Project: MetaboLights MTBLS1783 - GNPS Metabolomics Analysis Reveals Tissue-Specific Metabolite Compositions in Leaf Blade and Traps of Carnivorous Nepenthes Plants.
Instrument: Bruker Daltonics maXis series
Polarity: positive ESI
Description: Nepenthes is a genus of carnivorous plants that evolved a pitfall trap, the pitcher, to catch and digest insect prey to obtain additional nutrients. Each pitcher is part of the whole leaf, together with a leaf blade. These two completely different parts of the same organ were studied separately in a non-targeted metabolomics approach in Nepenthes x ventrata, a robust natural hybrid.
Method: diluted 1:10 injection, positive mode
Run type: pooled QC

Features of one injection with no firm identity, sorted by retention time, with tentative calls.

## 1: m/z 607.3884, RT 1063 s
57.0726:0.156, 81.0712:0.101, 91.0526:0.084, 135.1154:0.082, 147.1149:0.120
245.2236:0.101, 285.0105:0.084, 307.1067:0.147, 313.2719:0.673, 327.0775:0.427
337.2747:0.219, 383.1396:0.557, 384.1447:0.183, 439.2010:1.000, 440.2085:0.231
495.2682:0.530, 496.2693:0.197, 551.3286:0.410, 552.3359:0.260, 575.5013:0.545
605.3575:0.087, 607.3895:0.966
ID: Mass differences fit C4H8 to 551.3286. C38H56O4P+; most likely C38H55O4P as [M+H]+. No structure assigned. Class: Organic phosphoric acids and derivatives. A better scan would help confirm this. (p = 0.87).
Chance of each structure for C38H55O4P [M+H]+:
CC(C)(C)c1ccc(OP(=O)(Oc2ccc(C(C)(C)C)cc2C(C)(C)C)Oc2ccc(C(C)(C)C)cc2C(C)(C)C)cc1 (in silico): 10%
(2-tert-butylphenyl) bis(2,4-ditert-butylphenyl) phosphate, CC(C)(C)c1ccc(OP(=O)(Oc2ccccc2C(C)(C)C)Oc2ccc(C(C)(C)C)cc2C(C)(C)C)c(C(C)(C)C)c1: 3%
none of these: 87%

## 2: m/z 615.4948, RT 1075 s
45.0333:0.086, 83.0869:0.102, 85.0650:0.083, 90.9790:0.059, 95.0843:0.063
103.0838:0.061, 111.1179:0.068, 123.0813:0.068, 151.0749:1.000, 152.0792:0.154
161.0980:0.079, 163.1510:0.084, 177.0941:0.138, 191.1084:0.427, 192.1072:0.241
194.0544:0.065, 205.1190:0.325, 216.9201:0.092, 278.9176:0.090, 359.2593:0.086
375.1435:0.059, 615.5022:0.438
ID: Small ions: 85.0650 C5H9O+, 45.0333 C2H5O+. Formula: undetermined. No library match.

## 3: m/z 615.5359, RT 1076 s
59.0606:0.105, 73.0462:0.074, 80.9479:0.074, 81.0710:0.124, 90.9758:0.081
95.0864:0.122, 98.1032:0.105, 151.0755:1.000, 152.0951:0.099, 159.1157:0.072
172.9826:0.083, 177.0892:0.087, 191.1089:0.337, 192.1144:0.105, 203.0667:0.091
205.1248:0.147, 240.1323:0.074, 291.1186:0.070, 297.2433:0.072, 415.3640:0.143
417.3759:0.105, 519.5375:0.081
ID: Best ion formula, uncertain: C40H71O4+. A better scan would help confirm this.

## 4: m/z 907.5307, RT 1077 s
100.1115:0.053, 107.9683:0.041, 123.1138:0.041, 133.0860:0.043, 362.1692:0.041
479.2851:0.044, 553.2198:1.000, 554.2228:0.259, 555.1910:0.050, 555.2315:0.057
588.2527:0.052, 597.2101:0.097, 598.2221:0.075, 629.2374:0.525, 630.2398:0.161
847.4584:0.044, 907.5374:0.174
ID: Main product ions: 597.2101 C34H30N4NaO5+, 588.2527 C39H35NNaO3+, 100.1115 C6H14N+. Best ion formula, uncertain: C55H72N4NaO6+. Class: Tetrapyrroles and derivatives. (p = 0.72).
Chance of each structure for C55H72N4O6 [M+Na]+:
Pheophytin-b, C=Cc1c(C)c2cc3nc(c4c5[nH]c(cc6nc(cc1[nH]2)C(C=O)=C6CC)c(C)c5C(=O)C4C(=O)OC)C(CCC(=O)OCC=C(C)CCCC(C)CCCC(C)CCCC(C)C)C3C: 23%
C=CC1=C(C)C2=NC1=CC1=NC(=CC3=NC4=C(C5=NC(=C2)C(C)C5CC(O)C(=O)OCC=C(C)CCCC(C)CCCC(C)CCCC(C)C)C(C(=O)OC)C(=O)C4=C3C)C(CC)=C1C: 4%
none of these: 73%

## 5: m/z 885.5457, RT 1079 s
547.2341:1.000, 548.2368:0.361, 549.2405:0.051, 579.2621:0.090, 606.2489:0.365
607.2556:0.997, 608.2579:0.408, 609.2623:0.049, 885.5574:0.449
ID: Fragment formulas: 607.2556 C35H35N4O6+, 579.2621 C34H35N4O5+, 547.2341 C33H31N4O4+. C55H73N4O6+; most likely C55H72N4O6 as [M+H]+. No structure assigned. Class: Tetrapyrroles and derivatives. (p = 0.89).
Chance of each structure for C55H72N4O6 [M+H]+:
C=CC1=C(C)C2=NC1=CC1=NC(=C(CC)C1=CO)C=c1[nH]c3c(c1C)C(=O)C(C(=O)OC)C=3C1=NC(=C2)C(C)C1CCC(=O)OCC=C(C)CCCC(C)CCCC(C)CCCC(C)C: 30%
C=CC1=C(C)C2=NC1=CC1=NC(=CC3=NC4=C(C5=NC(=C2)C(C)C5CCC(=O)OCC=C(C)CCCC(C)CCCC(C)CCCC(C)C)C(O)(C(=O)OC)C(=O)C4=C3C)C(CC)=C1C: 7%
C=CC1=C2C=C3N=C(C=c4[nH]c5c(c4C)C(=O)C(C(=O)OC)C=5C4=NC(=CC(=N2)C1=CO)C(C)C4CCC(=O)OCC=C(C)CCCC(C)CCCC(C)CCCC(C)C)C(CC)=C3C: 4%
none of these: 59%

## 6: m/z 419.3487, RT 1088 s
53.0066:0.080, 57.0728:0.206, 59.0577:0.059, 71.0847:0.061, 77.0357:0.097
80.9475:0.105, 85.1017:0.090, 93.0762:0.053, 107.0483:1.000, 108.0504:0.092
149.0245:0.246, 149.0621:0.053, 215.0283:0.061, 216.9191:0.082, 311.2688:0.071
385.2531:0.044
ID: Small ions: 85.1017 C6H13+, 71.0847 C5H11+. Candidate ion formulas, none certain: C27H47O3+, score 0.15. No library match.

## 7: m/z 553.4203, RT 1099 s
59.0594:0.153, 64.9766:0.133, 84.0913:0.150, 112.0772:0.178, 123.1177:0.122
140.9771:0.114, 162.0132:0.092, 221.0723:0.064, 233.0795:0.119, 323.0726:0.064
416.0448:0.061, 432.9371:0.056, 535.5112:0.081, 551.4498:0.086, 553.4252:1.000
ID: The ion is C34H58NaO4+. Another ion of the same compound would help confirm this.

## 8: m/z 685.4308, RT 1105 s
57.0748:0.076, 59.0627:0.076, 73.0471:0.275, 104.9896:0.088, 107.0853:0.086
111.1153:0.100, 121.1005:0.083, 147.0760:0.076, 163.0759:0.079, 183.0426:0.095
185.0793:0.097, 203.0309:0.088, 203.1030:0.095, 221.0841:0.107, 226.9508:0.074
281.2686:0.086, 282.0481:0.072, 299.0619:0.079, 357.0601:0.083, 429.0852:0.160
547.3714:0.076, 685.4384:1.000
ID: Best ion formula, uncertain: C42H63NaO4P+. Another ion of the same compound would help confirm this.
